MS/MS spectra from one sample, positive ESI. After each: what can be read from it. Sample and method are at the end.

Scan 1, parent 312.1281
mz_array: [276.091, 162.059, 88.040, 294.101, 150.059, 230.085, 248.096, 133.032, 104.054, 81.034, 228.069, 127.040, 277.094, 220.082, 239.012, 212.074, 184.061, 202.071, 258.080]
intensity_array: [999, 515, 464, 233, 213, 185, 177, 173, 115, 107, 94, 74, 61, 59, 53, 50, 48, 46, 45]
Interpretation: Small ions: 127.040 C6H7O3+, 88.040 C3H6NO2+, 81.034 C5H5O+. Formula: undetermined. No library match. Retention 183 s.

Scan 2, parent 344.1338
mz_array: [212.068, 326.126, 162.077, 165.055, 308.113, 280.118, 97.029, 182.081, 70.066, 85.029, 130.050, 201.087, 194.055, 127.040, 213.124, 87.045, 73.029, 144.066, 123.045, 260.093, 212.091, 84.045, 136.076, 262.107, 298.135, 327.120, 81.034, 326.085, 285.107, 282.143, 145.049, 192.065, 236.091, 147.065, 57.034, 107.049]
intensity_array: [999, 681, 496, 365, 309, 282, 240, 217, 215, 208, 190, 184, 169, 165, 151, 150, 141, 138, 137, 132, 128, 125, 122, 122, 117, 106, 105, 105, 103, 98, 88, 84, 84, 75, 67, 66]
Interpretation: Mass differences fit H2O to 326.126, 2 H2O to 308.113, CH2O2 + H2O to 280.118, C6H10O5 to 182.081. Small ions: 162.077 C6H12NO4+, 144.066 C6H10NO3+, 136.076 C8H10NO+, 130.050 C5H8NO3+, 127.040 C6H7O3+, 123.045 C7H7O2+, 107.049 C7H7O+, 97.029 C5H5O2+, 87.045 C4H7O2+, 85.029 C4H5O2+, 81.034 C5H5O+, 73.029 C3H5O2+, 70.066 C4H8N+, 57.034 C3H5O+. Often a marker: 70.066 (proline immonium); isomers are possible. Formula: undetermined. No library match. Retention 183 s.

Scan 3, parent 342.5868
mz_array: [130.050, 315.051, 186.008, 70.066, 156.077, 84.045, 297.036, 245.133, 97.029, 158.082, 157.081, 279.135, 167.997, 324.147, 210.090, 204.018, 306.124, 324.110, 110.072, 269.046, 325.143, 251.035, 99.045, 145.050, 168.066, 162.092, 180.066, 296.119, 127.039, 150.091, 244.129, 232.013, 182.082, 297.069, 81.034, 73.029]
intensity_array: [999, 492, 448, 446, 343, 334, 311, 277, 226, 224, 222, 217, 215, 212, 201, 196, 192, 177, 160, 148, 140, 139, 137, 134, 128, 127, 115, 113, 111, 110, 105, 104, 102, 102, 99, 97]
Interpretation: Small ions: 130.050 C5H8NO3+, 127.039 C6H7O3+, 110.072 C5H8N3+, 99.045 C5H7O2+, 97.029 C5H5O2+, 84.045 C4H6NO+, 81.034 C5H5O+, 73.029 C3H5O2+, 70.066 C4H8N+. Often a marker: 110.072 (histidine immonium), 84.045 (glutamate or glutamine fragment), 70.066 (proline immonium); isomers are possible. Formula: undetermined. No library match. Retention 181 s.

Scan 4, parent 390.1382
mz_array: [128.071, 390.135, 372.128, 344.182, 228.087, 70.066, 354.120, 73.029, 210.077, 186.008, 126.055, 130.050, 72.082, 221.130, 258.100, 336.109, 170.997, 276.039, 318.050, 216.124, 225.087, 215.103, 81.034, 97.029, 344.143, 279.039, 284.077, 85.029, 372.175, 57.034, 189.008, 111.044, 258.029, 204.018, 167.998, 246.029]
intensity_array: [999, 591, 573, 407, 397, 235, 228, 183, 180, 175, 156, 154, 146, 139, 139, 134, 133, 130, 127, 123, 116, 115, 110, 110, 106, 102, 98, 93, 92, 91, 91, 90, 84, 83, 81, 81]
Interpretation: Mass differences fit 2 H2O to 354.120, 3 H2O to 336.109, C6H10O5 to 228.087, C6H12O6 to 210.077. Small ions: 130.050 C5H8NO3+, 128.071 C6H10NO2+, 126.055 C6H8NO2+, 111.044 C6H7O2+, 97.029 C5H5O2+, 85.029 C4H5O2+, 81.034 C5H5O+, 73.029 C3H5O2+, 72.082 C4H10N+, 70.066 C4H8N+, 57.034 C3H5O+. Often a marker: 70.066 (proline immonium); isomers are possible. Formula: undetermined. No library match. Retention 182 s.

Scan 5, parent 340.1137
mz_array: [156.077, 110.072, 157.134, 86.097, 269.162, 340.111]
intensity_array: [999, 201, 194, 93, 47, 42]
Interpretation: Tentative formulas, best first: C14H18N3O7+, score 0.88. Top candidate: [M+H]+ of C14H17N3O7. Under C14H18N3O7+: fragment formulas: 156.077 C6H10N3O2+, 110.072 C5H8N3+, 86.097 C5H12N+. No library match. Retention 182 s.

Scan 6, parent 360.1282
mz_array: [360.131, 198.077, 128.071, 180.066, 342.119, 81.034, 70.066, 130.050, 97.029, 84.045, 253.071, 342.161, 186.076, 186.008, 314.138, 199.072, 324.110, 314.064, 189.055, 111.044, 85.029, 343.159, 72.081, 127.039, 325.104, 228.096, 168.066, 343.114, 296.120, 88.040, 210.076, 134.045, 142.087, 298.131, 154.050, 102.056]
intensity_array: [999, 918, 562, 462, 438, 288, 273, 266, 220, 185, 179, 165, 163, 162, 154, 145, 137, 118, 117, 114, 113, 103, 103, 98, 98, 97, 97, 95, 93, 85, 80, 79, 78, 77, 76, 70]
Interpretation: Mass differences fit H2O to 342.119, 2 H2O to 324.110, C6H10O5 to 198.077, C6H12O6 to 180.066. Small ions: 154.050 C7H8NO3+, 142.087 C7H12NO2+, 130.050 C5H8NO3+, 128.071 C6H10NO2+, 111.044 C6H7O2+, 102.056 C4H8NO2+, 97.029 C5H5O2+, 88.040 C3H6NO2+, 85.029 C4H5O2+, 84.045 C4H6NO+, 81.034 C5H5O+, 72.081 C4H10N+, 70.066 C4H8N+. Often a marker: 84.045 (glutamate or glutamine fragment), 70.066 (proline immonium); isomers are possible. Formula: undetermined. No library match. Retention 181 s.

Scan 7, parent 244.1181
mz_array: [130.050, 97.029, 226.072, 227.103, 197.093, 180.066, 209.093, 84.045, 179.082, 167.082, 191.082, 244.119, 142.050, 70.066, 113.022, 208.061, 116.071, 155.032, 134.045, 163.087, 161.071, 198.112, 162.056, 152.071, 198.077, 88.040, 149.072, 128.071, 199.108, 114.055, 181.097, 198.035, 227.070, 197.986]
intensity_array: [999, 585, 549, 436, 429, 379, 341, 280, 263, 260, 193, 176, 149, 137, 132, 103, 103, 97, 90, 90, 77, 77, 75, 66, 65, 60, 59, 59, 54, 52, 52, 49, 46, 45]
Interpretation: Likely formula C11H17NO5 ([M+H]+, ion C11H18NO5+). Retention 181 s.

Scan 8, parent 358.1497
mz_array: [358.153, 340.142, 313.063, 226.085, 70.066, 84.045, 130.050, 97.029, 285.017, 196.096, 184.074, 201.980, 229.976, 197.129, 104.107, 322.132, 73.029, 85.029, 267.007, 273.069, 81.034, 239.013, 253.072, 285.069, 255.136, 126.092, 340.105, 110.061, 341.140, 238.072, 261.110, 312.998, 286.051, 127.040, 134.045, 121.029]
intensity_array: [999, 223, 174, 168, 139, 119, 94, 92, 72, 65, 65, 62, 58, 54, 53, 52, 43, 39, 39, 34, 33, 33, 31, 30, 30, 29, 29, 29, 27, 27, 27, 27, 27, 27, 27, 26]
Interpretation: Small ions: 130.050 C5H8NO3+, 127.040 C6H7O3+, 126.092 C7H12NO+, 110.061 C6H8NO+, 104.107 C5H14NO+, 97.029 C5H5O2+, 85.029 C4H5O2+, 84.045 C4H6NO+, 81.034 C5H5O+, 73.029 C3H5O2+, 70.066 C4H8N+. Often a marker: 104.107 (choline), 84.045 (glutamate or glutamine fragment), 70.066 (proline immonium); isomers are possible. Formula: undetermined. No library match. Retention 181 s.

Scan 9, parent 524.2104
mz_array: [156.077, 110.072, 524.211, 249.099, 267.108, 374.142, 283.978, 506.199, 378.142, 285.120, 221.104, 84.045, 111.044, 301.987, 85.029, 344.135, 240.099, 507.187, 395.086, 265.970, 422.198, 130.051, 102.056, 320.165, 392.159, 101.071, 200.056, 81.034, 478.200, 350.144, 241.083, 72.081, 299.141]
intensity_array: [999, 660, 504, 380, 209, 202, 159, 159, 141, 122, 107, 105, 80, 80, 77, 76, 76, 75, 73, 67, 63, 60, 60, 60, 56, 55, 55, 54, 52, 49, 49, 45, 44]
annotation: ["C6H10N3O2+", "C5H8N3+", "C21H30N7O9+ (precursor)", null, "C10H19O8+", null, null, null, "C16H20N5O6+ (C5H10N2O3 lost)", null, null, "C4H6NO+", "C6H7O2+", null, "C4H5O2+", null, "C10H14N3O4+", "C21H27N6O9+ (NH3 lost)", "C15H15N4O9+ (C6H15N3 lost)", null, null, "C5H8NO3+", "C4H8NO2+", null, "C17H22N5O6+ (C4H8N2O3 lost)", "C4H9N2O+", "C8H10NO5+", "C5H5O+", null, "C10H20N7O7+ (C11H10O2 lost)", "C10H13N2O5+", "C4H10N+", "C17H19N2O3+"]
Interpretation: Likely formula C21H29N7O9 ([M+H]+, ion C21H30N7O9+). Retention 182 s.

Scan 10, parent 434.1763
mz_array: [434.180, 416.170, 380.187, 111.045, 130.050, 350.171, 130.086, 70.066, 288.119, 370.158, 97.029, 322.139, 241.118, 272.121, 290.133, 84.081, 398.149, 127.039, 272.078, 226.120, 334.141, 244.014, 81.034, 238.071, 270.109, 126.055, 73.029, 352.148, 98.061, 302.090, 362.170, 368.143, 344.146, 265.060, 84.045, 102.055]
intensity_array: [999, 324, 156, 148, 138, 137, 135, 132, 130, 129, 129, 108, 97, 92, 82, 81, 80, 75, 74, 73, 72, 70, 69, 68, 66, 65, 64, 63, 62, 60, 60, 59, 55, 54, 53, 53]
annotation: ["C17H28N3O10+ (precursor)", "C17H26N3O9+ (H2O lost)", null, "C6H7O2+", "C5H8NO3+", null, "C6H12NO2+", "C4H8N+", null, null, "C5H5O2+", null, null, null, null, "C5H10N+", null, "C6H7O3+", "C11H14NO7+ (C6H14N2O3 lost)", "C10H16N3O3+", "C16H20N3O5+ (CH8O5 lost)", null, "C5H5O+", null, "C11H16N3O5+ (C6H12O5 lost)", "C6H8NO2+", "C3H5O2+", null, "C5H8NO+", "C12H16NO8+ (C5H12N2O2 lost)", "C15H26N2O8+•", null, "C14H22N3O7+ (C3H6O3 lost)", null, "C4H6NO+", "C4H8NO2+"]
Interpretation: Ion formula probably C17H28N3O10+. This ion alone may not settle the call. Retention 183 s.

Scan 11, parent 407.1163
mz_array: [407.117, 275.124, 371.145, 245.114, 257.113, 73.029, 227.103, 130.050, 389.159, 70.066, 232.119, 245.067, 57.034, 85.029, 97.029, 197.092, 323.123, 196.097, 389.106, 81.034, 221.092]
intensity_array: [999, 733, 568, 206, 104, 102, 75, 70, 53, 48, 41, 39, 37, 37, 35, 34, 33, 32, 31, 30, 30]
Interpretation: Ion formula probably C14H24NaO12+. This ion alone may not settle the call. Much of the strong signal is not assigned to this ion. Retention 181 s.

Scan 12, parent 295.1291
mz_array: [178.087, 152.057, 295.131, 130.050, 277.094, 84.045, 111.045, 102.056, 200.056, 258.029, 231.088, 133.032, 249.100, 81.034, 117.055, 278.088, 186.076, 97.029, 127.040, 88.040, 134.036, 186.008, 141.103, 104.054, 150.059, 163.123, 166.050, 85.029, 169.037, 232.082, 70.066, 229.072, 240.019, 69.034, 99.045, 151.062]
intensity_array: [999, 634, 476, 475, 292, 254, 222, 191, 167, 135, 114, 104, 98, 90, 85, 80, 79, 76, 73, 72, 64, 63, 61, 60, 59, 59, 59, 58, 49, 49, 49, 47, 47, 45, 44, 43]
annotation: ["C10H12NO2+ (C4H7NO3 lost)", null, "C14H19N2O5+ (precursor)", "C5H8NO3+ (C9H11NO2 lost)", null, "C4H6NO+", "C6H7O2+ (C8H12N2O3 lost)", "C4H8NO2+ (C10H11NO3 lost)", "C8H10NO5+ (C6H9N lost)", null, null, null, null, "C5H5O+", "C5H9O3+ (C9H10N2O2 lost)", null, "C8H12NO4+ (C6H7NO lost)", "C5H5O2+ (C9H14N2O3 lost)", "C6H7O3+ (C8H12N2O2 lost)", "C3H6NO2+", null, null, "C7H13N2O+ (C7H6O4 lost)", null, null, "C10H15N2+ (C4H4O5 lost)", "C8H8NO3+ (C6H11NO2 lost)", "C4H5O2+", null, null, "C4H8N+", null, null, "C4H5O+", "C5H7O2+ (C9H12N2O3 lost)", "C5H11O5+ (C9H8N2 lost)"]
Interpretation: Ion formula probably C14H19N2O5+. Retention 181 s.

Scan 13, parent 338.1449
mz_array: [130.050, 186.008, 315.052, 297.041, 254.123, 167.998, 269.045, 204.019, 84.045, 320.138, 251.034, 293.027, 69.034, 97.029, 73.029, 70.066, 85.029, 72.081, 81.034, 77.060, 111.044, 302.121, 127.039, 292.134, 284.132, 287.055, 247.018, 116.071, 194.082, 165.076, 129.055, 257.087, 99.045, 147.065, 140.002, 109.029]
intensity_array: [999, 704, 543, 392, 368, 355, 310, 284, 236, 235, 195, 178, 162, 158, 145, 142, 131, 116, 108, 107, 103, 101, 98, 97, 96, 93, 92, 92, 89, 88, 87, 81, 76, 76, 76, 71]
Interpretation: Small ions: 165.076 C6H13O5+, 130.050 C5H8NO3+, 116.071 C5H10NO2+, 111.044 C6H7O2+, 109.029 C6H5O2+, 99.045 C5H7O2+, 97.029 C5H5O2+, 85.029 C4H5O2+, 84.045 C4H6NO+, 81.034 C5H5O+, 77.060 C3H9O2+, 73.029 C3H5O2+, 72.081 C4H10N+, 70.066 C4H8N+, 69.034 C4H5O+. Often a marker: 84.045 (glutamate or glutamine fragment); isomers are possible. Formula: undetermined. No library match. Retention 181 s.

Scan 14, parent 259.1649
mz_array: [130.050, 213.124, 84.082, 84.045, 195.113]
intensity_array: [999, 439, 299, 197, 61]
annotation: ["C5H8NO3+ (C7H15NO lost)", "C10H17N2O3+ (C2H6O lost)", "C5H10N+ (C7H13NO4 lost)", "C4H6NO+ (C8H17NO3 lost)", "C10H15N2O2+ (C2H8O2 lost)"]
Interpretation: Likely formula C12H22N2O4 ([M+H]+, ion C12H23N2O4+). Retention 183 s.

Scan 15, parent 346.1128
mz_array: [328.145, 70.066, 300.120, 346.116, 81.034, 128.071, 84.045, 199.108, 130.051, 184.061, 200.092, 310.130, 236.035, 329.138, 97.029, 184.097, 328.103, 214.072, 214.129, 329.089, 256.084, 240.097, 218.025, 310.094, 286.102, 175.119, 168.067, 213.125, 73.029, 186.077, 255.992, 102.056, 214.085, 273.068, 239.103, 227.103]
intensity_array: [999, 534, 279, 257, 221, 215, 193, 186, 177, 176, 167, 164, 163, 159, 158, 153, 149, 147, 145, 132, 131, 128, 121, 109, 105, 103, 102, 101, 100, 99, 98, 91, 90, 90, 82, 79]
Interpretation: Mass differences fit NH3 to 329.089, H2O to 328.103, C5H8O4 to 214.072, C6H10O5 to 184.061. Small ions: 168.067 C8H10NO3+, 130.051 C5H8NO3+, 128.071 C6H10NO2+, 102.056 C4H8NO2+, 97.029 C5H5O2+, 84.045 C4H6NO+, 81.034 C5H5O+, 73.029 C3H5O2+, 70.066 C4H8N+. Often a marker: 84.045 (glutamate or glutamine fragment), 70.066 (proline immonium); isomers are possible. Formula: undetermined. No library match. Retention 182 s.

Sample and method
Source given for the study: cereal vinegar sediment (food)
Acquired on: Q Exactive HF-X
Extract: 80% methanol
Material: cereal vinegar sediment
Method: positive mode, HSS T3, Q Exactive HF-X
Dataset: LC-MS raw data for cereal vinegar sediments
